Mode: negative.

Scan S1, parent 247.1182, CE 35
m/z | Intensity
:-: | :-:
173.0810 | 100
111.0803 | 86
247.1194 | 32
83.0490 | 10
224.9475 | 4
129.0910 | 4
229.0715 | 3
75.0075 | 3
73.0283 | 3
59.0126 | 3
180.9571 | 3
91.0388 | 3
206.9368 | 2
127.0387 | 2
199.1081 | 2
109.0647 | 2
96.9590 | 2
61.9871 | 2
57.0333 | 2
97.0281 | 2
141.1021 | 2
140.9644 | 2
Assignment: The ion is C11H19O6-. It comes off at 2.4 min.

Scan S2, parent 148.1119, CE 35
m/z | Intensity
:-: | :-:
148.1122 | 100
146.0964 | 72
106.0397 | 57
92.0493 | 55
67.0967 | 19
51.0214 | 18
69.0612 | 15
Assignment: Neutral losses: C4H8 to 92.0493. Low-mass fragments fit 146.0964 C10H12N-, 92.0493 C6H6N-. It comes off at 2.7 min.

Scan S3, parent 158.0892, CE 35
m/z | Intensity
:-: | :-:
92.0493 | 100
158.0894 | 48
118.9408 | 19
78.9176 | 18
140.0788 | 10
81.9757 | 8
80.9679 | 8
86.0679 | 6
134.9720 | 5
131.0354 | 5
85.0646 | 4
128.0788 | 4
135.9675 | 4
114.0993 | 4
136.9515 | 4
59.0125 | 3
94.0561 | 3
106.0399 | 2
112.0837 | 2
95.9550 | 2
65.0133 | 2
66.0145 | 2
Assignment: Ion formula probably C8H13O3-. The selected precursor is its M+1 isotope peak. The spectrum may be mixed. It comes off at 2.9 min.

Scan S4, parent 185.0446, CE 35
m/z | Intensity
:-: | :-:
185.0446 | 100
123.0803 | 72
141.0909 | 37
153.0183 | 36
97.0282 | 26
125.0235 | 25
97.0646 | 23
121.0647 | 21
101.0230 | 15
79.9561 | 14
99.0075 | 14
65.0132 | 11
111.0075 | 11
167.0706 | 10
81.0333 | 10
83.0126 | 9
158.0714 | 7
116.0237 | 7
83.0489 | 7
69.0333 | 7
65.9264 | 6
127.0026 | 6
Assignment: Neutral losses: C2H4O2 to 125.0235. Low-mass fragments fit 127.0026 C5H3O4-, 125.0235 C6H5O3-, 111.0075 C5H3O3-, 101.0230 C4H5O3-, 99.0075 C4H3O3-, 83.0126 C4H3O2-. It comes off at 3.0 min.

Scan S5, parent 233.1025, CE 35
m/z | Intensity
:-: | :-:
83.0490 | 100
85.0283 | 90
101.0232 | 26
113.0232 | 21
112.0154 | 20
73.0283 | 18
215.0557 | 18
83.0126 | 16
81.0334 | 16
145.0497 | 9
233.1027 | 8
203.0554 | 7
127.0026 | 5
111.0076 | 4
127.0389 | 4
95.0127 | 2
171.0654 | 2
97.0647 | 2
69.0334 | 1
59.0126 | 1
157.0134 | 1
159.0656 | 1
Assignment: Tentative formulas, best first: C10H17O6- 0.93. Top candidate: [M-H]- of C10H18O6. If C10H17O6-: fragments: 145.0497 C6H9O4-, 127.0026 C5H3O4-, 113.0232 C5H5O3-, 111.0076 C5H3O3-, 101.0232 C4H5O3-, 85.0283 C4H5O2-, 83.0490 C5H7O-, 83.0126 C4H3O2-, 81.0334 C5H5O-, 73.0283 C3H5O2-. The spectrum may be mixed. It comes off at 3.3 min.

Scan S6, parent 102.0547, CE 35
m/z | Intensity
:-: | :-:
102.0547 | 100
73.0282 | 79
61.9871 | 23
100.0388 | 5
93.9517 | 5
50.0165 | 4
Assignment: Low-mass fragments fit 100.0388 C4H6NO2-, 73.0282 C3H5O2-. It comes off at 3.4 min.

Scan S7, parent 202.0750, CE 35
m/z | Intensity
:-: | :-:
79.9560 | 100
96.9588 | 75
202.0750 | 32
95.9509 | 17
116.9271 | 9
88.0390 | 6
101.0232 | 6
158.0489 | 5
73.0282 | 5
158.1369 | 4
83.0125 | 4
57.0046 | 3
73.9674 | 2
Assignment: No annotation. It comes off at 3.4 min.

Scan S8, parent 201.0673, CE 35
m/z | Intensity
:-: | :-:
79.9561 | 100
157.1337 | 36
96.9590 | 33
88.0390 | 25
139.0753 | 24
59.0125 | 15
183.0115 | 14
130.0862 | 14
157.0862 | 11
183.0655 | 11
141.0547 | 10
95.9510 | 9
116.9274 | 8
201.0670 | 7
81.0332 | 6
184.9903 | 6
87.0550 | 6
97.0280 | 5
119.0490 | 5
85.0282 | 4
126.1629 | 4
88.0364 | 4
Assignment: Low-mass fragments fit 88.0390 C3H6NO2-, 87.0550 C3H7N2O-, 59.0125 C2H3O2-. The spectrum may be mixed. It comes off at 3.8 min.

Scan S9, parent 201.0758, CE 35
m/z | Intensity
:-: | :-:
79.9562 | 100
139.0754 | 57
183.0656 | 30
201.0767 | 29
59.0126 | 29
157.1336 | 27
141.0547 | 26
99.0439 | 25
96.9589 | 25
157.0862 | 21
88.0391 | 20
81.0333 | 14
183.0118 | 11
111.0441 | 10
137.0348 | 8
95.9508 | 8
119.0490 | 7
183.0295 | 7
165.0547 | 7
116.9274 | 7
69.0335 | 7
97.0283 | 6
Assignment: The ion is C9H13O5-. It comes off at 4.0 min.

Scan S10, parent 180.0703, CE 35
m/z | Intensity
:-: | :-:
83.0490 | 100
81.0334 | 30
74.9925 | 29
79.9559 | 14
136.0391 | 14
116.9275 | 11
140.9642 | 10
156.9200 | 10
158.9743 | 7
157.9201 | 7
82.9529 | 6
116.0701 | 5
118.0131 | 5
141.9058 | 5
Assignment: No confident match or formula. It comes off at 4.0 min.

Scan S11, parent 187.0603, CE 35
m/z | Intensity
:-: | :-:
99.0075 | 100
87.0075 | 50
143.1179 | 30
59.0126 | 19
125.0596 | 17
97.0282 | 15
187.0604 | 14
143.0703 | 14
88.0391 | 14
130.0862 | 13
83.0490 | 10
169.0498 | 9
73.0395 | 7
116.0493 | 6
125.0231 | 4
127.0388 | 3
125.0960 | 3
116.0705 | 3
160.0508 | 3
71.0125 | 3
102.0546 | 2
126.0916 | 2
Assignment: Likely formula C8H12O5 ([M-H]-, ion C8H11O5-). (p = 0.80) The spectrum may be mixed. It comes off at 4.4 min.
Fragment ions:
59.0126 C2H3O2- (C6H8O3 lost)
83.0490 C5H7O- (C3H4O4 lost)
87.0075 C3H3O3- (C5H8O2 lost)
97.0282 C5H5O2- (C3H6O3 lost)
99.0075 C4H3O3- (C4H8O2 lost)
125.0596 C7H9O2- (CH2O3 lost)
143.0703 C7H11O3- (CO2 lost)
187.0604 C8H11O5- precursor

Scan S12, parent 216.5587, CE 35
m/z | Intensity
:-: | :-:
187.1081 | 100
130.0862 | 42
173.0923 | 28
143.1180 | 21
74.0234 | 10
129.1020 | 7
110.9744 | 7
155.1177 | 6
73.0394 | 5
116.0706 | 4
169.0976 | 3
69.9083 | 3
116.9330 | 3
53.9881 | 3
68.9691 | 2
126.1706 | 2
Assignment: No annotation. It comes off at 4.4 min.

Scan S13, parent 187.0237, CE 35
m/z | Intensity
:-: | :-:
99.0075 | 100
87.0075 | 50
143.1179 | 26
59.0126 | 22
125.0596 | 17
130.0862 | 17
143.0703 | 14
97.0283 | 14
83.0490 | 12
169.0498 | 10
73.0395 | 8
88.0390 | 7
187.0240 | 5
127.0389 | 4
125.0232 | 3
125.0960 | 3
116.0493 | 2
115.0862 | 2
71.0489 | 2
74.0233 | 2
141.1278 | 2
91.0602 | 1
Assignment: Ion formula probably C7H7O6-. The call may need more than this one scan. (p = 0.58) The spectrum may be mixed. It comes off at 4.5 min.
Fragment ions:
59.0126 C2H3O2- (C5H4O4 lost)
87.0075 C3H3O3- (C4H4O3 lost)
97.0283 C5H5O2- (C2H2O4 lost)
99.0075 C4H3O3- (C3H4O3 lost)
187.0240 C7H7O6- precursor

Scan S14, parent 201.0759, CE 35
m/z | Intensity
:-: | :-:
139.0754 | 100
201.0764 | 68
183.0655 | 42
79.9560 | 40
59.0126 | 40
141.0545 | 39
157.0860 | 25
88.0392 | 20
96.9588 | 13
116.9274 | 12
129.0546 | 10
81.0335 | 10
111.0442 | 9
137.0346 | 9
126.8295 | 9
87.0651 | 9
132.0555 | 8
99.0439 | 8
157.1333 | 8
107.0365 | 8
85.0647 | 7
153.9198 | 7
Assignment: Neutral losses: C2H4O2 to 141.0545. Low-mass fragments fit 157.0860 C8H13O3-, 141.0545 C7H9O3-, 129.0546 C6H9O3-, 111.0442 C6H7O2-, 59.0126 C2H3O2-. It comes off at 4.6 min.

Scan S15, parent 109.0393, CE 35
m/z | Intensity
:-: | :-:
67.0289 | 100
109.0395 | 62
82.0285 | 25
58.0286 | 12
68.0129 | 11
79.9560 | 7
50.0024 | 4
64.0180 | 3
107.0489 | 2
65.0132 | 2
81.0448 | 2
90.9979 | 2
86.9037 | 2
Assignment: Neutral losses: HCN to 82.0285, C2H2O to 67.0289. Low-mass fragments fit 82.0285 C4H4NO-, 68.0129 C3H2NO-, 67.0289 C3H3N2-. It comes off at 4.8 min.

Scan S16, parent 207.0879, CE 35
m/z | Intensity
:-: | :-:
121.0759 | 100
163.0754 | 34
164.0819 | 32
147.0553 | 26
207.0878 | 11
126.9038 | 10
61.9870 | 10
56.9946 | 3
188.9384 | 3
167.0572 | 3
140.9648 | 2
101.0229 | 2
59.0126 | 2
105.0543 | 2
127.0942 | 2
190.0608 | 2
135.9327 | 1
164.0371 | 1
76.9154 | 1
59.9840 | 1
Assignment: Ion formula probably C9H11N4O2-. (p = 0.58). It comes off at 4.8 min.
Ranked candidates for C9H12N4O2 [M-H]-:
[3-(carbamoylamino)-4-methylphenyl]urea, Cc1ccc(NC(N)=O)cc1NC(N)=O: 0.13
[3-(carbamoylamino)-2-methylphenyl]urea, Cc1c(NC(N)=O)cccc1NC(N)=O: 0.04
[2-(carbamoylamino)-3-methylphenyl]urea, Cc1cccc(NC(N)=O)c1NC(N)=O: 0.04
not listed: 0.79
Fragment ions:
121.0759 C7H9N2- (C2H2N2O2 lost)
147.0553 C8H7N2O- (CH4N2O lost)
164.0819 C8H10N3O- (HNCO lost)
207.0878 C9H11N4O2- precursor

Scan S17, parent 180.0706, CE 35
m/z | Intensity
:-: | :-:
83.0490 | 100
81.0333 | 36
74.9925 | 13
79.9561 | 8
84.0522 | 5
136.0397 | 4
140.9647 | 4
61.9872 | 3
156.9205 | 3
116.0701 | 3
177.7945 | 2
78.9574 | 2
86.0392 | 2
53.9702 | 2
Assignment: Not annotated. It comes off at 4.9 min.

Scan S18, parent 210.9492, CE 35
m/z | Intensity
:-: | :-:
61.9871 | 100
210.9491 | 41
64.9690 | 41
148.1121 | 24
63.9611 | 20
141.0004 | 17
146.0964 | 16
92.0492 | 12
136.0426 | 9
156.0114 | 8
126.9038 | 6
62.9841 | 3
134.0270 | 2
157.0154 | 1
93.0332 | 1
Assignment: Not annotated. It comes off at 5.0 min.

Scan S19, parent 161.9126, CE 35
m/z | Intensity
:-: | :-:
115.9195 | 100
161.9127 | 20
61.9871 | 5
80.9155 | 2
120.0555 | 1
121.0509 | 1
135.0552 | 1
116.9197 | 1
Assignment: Likely inorganic or metal-containing ion. (p = 0.80). It comes off at 5.0 min.

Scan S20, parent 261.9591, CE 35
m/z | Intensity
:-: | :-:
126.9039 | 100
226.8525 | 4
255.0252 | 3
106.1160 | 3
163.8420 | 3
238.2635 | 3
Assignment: Likely inorganic or metal-containing ion. (p = 0.65). It comes off at 5.2 min.

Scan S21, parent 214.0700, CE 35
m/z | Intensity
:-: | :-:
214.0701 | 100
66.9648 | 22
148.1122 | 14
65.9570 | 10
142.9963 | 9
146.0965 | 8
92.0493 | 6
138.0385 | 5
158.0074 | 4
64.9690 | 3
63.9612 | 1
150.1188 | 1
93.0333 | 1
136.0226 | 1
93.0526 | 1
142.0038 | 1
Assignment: Low-mass fragments fit 142.9963 C5H3O5-, 92.0493 C6H6N-. It comes off at 5.3 min.

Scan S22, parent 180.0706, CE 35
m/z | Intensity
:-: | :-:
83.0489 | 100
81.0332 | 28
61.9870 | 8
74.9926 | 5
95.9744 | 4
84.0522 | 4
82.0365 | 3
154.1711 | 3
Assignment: Tentative formulas, best first: C6H14NO3S- 0.55. Top candidate: [M-H]- of C6H15NO3S. If C6H14NO3S-: assigned ions: 83.0489 C5H7O-, 81.0332 C5H5O-. It comes off at 5.4 min.

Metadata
Instrument: Q Exactive
Study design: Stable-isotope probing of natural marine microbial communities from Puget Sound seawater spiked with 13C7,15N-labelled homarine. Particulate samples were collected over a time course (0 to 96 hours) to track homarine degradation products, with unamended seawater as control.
Material: marine particulate matter on filter
Latitude and longitude as deposited: 48.15 N, 123.01 W
Treatment: 13C7,15N-labelled homarine
Method: HILIC negative mode DDA
Time: 96 hours
Dose: 90 nM
Setting: Puget Sound seawater, 8 m depth, summer
Dataset: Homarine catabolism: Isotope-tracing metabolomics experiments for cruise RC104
